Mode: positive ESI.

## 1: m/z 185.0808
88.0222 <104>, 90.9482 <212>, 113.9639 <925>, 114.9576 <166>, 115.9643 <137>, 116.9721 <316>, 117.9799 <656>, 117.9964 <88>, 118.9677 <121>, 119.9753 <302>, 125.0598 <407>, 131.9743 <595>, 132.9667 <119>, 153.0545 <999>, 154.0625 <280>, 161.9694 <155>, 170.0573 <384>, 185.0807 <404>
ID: Mass differences fit CH4O to 153.0545, C2H4O2 to 125.0598. C9H13O4+; most likely C9H12O4 as [M+H]+. No structure assigned. Some main peaks are unassigned, so the spectrum may be mixed. Eluted at 0.1 min.

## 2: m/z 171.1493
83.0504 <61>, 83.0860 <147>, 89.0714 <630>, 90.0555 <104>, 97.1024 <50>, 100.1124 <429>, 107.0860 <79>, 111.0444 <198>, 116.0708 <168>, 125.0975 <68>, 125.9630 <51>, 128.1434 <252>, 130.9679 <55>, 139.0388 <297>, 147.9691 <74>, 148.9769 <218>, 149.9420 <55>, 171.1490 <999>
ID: Mass differences fit HNCO to 128.1434. Best ion formula, uncertain: C9H19N2O+. Confidence 0.61. Eluted at 0.1 min.

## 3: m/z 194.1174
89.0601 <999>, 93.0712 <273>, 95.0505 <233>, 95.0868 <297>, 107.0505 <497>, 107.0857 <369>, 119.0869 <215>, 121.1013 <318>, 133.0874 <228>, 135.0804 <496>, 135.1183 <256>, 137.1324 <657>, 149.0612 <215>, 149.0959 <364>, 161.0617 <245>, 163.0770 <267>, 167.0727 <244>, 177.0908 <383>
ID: Mass differences fit NH3 to 177.0908. Composition C11H16NO2+; not identified further. Eluted at 0.2 min.

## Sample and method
Listed for the study as a whole: Homo sapiens, environmental samples
MS platform: Orbitrap (Q-Exactive)
Study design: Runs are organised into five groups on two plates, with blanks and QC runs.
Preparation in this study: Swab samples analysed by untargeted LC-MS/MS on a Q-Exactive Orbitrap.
Material: swab
